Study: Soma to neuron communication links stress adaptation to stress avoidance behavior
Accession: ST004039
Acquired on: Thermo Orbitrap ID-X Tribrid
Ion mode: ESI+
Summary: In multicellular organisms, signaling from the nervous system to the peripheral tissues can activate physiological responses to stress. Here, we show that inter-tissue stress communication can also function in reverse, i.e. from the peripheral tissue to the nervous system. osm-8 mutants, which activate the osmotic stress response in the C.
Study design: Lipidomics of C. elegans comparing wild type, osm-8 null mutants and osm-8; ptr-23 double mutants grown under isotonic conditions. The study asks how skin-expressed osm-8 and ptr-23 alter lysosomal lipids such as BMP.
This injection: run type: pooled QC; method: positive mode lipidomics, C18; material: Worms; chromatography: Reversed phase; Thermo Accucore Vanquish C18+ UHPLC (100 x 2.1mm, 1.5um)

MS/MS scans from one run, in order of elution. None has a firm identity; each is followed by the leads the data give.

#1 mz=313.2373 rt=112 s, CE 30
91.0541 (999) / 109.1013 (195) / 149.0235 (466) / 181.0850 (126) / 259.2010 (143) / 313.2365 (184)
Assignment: Ion C18H33O4+, likely [M+H]+ of C18H32O4; structure open. The spectrum may be mixed.
Peak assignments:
- 91.0541: C7H7+
- 109.1013: C8H13+
- 313.2365: C18H33O4+ precursor

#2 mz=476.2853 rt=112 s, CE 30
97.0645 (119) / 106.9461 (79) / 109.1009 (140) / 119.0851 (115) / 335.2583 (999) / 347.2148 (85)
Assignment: Tentative formulas, best first: C23H42NO9+, score 0.76. Top candidate: [M+NH4]+ of C23H38O9. Under C23H42NO9+: main product ions: 335.2583 C21H35O3+, 119.0851 C9H11+, 109.1009 C8H13+, 97.0645 C6H9O+. The spectrum may be mixed.

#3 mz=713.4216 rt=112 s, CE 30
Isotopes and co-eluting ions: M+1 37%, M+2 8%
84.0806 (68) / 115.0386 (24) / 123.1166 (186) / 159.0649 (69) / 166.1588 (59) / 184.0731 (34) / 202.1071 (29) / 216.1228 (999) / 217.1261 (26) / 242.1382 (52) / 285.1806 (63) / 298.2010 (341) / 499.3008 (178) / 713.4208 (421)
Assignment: Ion formula probably C36H61N2O12+.
Peak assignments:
- 84.0806: C5H10N+
- 123.1166: C9H15+
- 159.0649: C7H11O4+
- 166.1588: C11H20N+
- 216.1228: C10H18NO4+
- 242.1382: C12H20NO4+
- 285.1806: C14H25N2O4+
- 298.2010: C16H28NO4+
- 499.3008: C25H43N2O8+
- 713.4208: C36H61N2O12+ precursor

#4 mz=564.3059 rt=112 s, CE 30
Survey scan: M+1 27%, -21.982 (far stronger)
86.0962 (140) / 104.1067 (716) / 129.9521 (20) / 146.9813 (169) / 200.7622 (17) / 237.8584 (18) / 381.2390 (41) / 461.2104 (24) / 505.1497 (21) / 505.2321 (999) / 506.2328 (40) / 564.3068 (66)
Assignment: Likely the lipid LPC 20:5 (C28H48NO7P, [M+Na]+).
Peak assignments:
- 86.0962: C5H12N+
- 104.1067: C5H14NO+
- 146.9813: C2H5NaO4P+
- 505.2321: C25H39NaO7P+ (C3H9N lost)
- 564.3068: C28H48NNaO7P+ precursor

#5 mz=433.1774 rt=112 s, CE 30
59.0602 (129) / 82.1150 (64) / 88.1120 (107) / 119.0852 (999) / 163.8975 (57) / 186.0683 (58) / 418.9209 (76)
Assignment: By mass alone: 119.0852 C9H11+, 88.1120 C5H14N+, 59.0602 C2H7N2+. The spectrum may be mixed.

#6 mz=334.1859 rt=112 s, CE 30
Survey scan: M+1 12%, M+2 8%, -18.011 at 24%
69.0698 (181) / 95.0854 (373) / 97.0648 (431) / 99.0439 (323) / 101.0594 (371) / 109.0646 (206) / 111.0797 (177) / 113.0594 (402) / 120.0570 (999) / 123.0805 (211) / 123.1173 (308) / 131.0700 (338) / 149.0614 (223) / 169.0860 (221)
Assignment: Ion C15H28NO7+, likely [M+NH4]+ of C15H24O7; structure open. A better scan would help confirm this.
Peak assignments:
- 69.0698: C5H9+
- 95.0854: C7H11+
- 97.0648: C6H9O+
- 99.0439: C5H7O2+
- 101.0594: C5H9O2+
- 109.0646: C7H9O+
- 111.0797: C7H11O+
- 113.0594: C6H9O2+
- 120.0570: C8H8O+•
- 123.0805: C8H11O+
- 123.1173: C9H15+
- 131.0700: C6H11O3+
- 169.0860: C9H13O3+

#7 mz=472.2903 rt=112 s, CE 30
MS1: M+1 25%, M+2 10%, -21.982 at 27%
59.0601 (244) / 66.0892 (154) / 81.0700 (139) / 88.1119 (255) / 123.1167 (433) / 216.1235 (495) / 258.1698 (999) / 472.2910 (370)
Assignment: By mass alone: 123.1167 C9H15+, 88.1119 C5H14N+, 81.0700 C6H9+, 59.0601 C2H7N2+.

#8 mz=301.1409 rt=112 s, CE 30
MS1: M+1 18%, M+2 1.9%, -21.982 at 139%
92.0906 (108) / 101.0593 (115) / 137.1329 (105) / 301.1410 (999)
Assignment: Composition C16H22NaO4+; not identified further. A better scan would help confirm this.
Peak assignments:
- 101.0593: C5H9O2+
- 137.1329: C10H17+
- 301.1410: C16H22NaO4+ precursor

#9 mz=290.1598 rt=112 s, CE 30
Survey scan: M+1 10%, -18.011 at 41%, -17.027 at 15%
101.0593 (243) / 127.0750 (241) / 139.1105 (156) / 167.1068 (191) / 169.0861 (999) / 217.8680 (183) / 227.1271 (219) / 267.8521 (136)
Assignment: Ion C13H24NO6+, likely [M+NH4]+ of C13H20O6; structure open.
Peak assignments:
- 101.0593: C5H9O2+
- 127.0750: C7H11O2+
- 139.1105: C9H15O+
- 167.1068: C10H15O2+
- 169.0861: C9H13O3+
- 227.1271: C12H19O4+ (CH5NO2 lost)

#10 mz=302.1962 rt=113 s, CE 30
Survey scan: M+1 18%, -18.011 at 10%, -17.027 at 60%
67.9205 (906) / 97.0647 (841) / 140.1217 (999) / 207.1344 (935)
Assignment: Ion formula probably C15H28NO5+. A better scan would help confirm this.

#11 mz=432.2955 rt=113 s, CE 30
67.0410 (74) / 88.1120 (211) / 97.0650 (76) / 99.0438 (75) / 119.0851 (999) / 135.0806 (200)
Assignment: Tentative formulas, best first: C22H42NO7+, score 0.92. Under C22H42NO7+: peaks explained: 135.0806 C9H11O+, 119.0851 C9H11+, 99.0438 C5H7O2+, 97.0650 C6H9O+, 88.1120 C5H14N+. The spectrum may be mixed.

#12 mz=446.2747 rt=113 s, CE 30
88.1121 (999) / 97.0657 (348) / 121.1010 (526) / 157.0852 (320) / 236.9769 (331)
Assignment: Ion C22H40NO8+, likely [M+H]+ of C22H39NO8; structure open. Class: Fatty Acyls. A better scan would help confirm this. The spectrum may be mixed.
Peak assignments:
- 88.1121: C5H14N+
- 121.1010: C9H13+
- 157.0852: C8H13O3+

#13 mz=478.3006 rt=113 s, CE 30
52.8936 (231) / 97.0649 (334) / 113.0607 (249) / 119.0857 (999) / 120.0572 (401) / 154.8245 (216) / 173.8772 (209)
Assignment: By mass alone: 119.0857 C9H11+, 97.0649 C6H9O+. Tentative formulas, best first: C23H44NO9+, score 0.40. The spectrum may be mixed.

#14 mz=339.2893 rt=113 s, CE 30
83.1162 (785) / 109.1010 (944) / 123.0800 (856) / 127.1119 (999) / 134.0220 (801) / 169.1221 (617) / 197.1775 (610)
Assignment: Ion formula probably C21H39O3+. The spectrum may be mixed.
Peak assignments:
- 109.1010: C8H13+
- 123.0800: C8H11O+
- 127.1119: C8H15O+
- 169.1221: C10H17O2+
Candidates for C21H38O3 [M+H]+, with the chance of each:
- [(1S,5R)-5-methyl-2-undec-1-en-6-yloxycycloheptyl] acetate, C=CCCCC(CCCCC)OC1CCC(C)CCC1OC(C)=O (11%)
- not listed (89%)

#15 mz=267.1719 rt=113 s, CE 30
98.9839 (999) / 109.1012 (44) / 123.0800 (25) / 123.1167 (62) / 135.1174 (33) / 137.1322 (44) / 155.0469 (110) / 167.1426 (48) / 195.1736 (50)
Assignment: Likely Tributyl phosphate, CCCCOP(=O)(OCCCC)OCCCC (C12H27O4P, [M+H]+). Class: Organic phosphoric acids and derivatives. The spectrum may be mixed.
Peak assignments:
- 98.9839: H4O4P+
- 109.1012: C8H13+
- 123.1167: C9H15+
- 137.1322: C10H17+
- 155.0469: C4H12O4P+
- 167.1426: C11H19O+
Candidates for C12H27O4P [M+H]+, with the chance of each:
- Tributyl phosphate, CCCCOP(=O)(OCCCC)OCCCC (88%)
- not listed (12%)

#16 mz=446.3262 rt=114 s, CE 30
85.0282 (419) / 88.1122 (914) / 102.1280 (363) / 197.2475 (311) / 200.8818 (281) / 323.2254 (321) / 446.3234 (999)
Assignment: Ion formula probably C27H44NO4+. The spectrum may be mixed.
Peak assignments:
- 85.0282: C4H5O2+
- 88.1122: C5H14N+
- 102.1280: C6H16N+
- 446.3234: C27H44NO4+ precursor

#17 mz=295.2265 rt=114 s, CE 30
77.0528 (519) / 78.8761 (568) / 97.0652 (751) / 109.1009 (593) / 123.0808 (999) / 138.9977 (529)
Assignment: Ion formula probably C18H31O3+. The spectrum may be mixed.
Peak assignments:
- 97.0652: C6H9O+
- 109.1009: C8H13+
- 123.0808: C8H11O+
Candidates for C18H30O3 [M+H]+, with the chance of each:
- 4-hydroxy-6-(11-methyldodecyl)-pyran-2-one, CC(C)CCCCCCCCCCc1cc(O)cc(=O)o1 (16%)
- CCCCC(C)CC1(CC)C=C(CC)C(=CC(=O)OC)O1 (12%)
- not listed (72%)

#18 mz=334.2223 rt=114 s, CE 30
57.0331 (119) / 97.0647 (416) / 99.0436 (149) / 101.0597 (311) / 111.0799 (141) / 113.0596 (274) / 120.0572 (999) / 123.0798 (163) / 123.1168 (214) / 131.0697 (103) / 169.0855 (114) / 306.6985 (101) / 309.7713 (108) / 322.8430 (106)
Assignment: Ion C16H32NO6+, likely [M+NH4]+ of C16H28O6; structure open. The spectrum may be mixed.
Peak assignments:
- 57.0331: C3H5O+
- 97.0647: C6H9O+
- 99.0436: C5H7O2+
- 101.0597: C5H9O2+
- 111.0799: C7H11O+
- 113.0596: C6H9O2+
- 120.0572: C8H8O+•
- 123.0798: C8H11O+
- 123.1168: C9H15+
- 131.0697: C6H11O3+
- 169.0855: C9H13O3+

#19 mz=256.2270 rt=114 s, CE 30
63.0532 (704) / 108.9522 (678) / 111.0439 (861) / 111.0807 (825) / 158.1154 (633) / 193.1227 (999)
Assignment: Ion formula probably C15H30NO2+. A better scan would help confirm this. The spectrum may be mixed.

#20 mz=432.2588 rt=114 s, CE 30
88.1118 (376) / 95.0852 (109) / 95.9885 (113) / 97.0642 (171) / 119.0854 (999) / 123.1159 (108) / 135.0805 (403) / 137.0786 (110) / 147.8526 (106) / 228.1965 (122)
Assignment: Tentative formulas, best first: C21H38NO8+, score 0.81. Under C21H38NO8+: assigned ions: 135.0805 C9H11O+, 123.1159 C9H15+, 119.0854 C9H11+, 97.0642 C6H9O+, 95.0852 C7H11+. The spectrum may be mixed.

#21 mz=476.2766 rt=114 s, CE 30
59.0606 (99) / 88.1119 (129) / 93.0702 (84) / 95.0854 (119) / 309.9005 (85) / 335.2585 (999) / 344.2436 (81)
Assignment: Likely the lipid LPE 18:3 (C23H42NO7P, [M+H]+). The spectrum may be mixed.
Peak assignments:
- 88.1119: C5H14N+
- 93.0702: C7H9+
- 95.0854: C7H11+
- 335.2585: C21H35O3+

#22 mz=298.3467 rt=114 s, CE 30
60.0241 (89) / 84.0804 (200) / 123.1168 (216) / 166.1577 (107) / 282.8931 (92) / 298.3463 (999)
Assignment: Composition C20H44N+; not identified further. The spectrum may be mixed.

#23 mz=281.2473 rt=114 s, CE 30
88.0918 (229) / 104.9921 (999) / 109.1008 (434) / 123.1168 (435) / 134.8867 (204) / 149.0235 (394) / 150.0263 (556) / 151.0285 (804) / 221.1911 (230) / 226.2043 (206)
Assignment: Ion formula probably C18H33O2+. A better scan would help confirm this. Much of the strong signal is not assigned to this ion. The spectrum may be mixed.

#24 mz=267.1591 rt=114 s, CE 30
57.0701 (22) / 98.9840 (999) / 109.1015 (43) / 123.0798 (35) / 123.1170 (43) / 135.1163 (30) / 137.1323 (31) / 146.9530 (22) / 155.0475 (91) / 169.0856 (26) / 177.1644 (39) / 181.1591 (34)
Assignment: Composition C15H23O4+; not identified further. A better scan would help confirm this. Much of the strong signal is not assigned to this ion. The spectrum may be mixed.

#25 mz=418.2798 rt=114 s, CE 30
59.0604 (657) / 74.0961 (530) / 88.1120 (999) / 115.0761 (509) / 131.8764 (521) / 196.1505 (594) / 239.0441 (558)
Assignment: Ion formula probably C21H40NO7+. A better scan would help confirm this. Much of the strong signal is not assigned to this ion. The spectrum may be mixed.

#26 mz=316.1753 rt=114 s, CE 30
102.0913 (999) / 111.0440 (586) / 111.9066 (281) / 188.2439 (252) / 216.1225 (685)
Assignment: Ion formula probably C15H26NO6+. The spectrum may be mixed.
Peak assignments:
- 102.0913: C5H12NO+
- 111.0440: C6H7O2+
- 216.1225: C10H18NO4+

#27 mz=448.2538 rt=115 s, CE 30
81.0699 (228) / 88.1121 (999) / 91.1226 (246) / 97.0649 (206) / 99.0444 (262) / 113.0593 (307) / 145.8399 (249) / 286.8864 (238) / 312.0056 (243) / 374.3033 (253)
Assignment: Composition C21H38NO9+; not identified further. A better scan would help confirm this. The spectrum may be mixed.
Peak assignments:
- 81.0699: C6H9+
- 88.1121: C5H14N+
- 97.0649: C6H9O+
- 99.0444: C5H7O2+
- 113.0593: C6H9O2+

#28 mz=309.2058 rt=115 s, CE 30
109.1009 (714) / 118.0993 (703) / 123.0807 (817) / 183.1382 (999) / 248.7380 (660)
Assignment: Ion formula probably C18H29O4+. The spectrum may be mixed.
Peak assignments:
- 109.1009: C8H13+
- 123.0807: C8H11O+
- 183.1382: C11H19O2+

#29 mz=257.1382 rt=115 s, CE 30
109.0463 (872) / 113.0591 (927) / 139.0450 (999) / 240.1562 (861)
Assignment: Composition C13H21O5+; not identified further. This ion alone may not settle the call. Much of the strong signal is not assigned to this ion. The spectrum may be mixed.
